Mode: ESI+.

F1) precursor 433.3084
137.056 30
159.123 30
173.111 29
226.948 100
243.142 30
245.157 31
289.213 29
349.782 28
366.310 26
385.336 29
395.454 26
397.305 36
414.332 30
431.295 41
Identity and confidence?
Tentative composition C28H42NaO2+. Another ion of the same compound would help confirm this. RT = 8.4 min

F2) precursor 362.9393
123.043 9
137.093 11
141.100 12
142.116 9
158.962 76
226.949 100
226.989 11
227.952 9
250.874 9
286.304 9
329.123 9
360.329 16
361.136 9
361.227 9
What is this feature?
Likely inorganic or metal-containing ion. RT = 10.5 min

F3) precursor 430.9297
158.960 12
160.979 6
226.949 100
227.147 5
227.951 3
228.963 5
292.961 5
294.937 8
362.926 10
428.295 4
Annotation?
Likely inorganic or metal-containing ion. RT = 12.3 min

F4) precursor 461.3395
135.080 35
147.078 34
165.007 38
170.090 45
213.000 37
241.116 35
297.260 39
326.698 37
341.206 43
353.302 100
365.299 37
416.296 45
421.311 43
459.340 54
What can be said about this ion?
Tentative composition C30H46NaO2+. Another ion of the same compound would help confirm this. RT = 9.3 min

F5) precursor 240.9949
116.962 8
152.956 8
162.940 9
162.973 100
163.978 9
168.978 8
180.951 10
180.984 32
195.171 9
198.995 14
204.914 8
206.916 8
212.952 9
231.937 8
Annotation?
Likely inorganic or metal-containing ion. This scan alone may not settle the call. RT = 1.0 min

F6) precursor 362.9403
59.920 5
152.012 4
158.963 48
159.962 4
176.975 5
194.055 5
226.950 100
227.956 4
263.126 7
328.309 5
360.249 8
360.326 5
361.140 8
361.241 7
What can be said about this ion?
Likely inorganic or metal-containing ion. RT = 12.1 min

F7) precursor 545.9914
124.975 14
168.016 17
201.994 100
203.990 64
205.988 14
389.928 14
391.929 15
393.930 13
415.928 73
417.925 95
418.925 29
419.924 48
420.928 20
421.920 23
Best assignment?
Likely inorganic or metal-containing ion. RT = 6.7 min

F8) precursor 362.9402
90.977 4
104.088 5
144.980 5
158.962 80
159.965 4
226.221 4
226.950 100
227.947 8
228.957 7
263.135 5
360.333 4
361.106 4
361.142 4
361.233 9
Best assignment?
Likely inorganic or metal-containing ion. RT = 11.6 min

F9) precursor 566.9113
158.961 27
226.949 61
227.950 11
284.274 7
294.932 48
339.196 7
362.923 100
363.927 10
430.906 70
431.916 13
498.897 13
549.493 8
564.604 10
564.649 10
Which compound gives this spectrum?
Likely inorganic or metal-containing ion. This scan alone may not settle the call. RT = 11.5 min

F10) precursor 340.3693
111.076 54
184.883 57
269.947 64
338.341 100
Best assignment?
Tentative composition C21H46N3+. RT = 10.8 min

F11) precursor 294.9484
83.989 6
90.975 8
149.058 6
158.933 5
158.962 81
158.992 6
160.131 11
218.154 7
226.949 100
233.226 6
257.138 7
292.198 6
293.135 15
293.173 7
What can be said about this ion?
Likely inorganic or metal-containing ion. RT = 12.3 min

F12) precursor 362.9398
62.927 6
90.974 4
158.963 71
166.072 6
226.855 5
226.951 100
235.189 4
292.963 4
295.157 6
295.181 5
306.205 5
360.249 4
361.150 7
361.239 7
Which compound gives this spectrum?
Likely inorganic or metal-containing ion. RT = 12.1 min

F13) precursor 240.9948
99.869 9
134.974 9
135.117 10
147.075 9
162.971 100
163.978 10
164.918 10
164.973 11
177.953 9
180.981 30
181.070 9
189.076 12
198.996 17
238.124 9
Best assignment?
Likely inorganic or metal-containing ion. This scan alone may not settle the call. RT = 1.5 min

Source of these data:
Organism or sample type: Cyanobacteria
Acquired on: maXis
Preparation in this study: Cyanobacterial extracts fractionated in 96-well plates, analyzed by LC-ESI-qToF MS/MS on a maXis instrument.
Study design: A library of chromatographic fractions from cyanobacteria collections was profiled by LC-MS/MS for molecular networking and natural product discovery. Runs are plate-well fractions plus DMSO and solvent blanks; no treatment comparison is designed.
Method: LC-ESI-qToF MS/MS, maXis
Project: Cyanobacteria
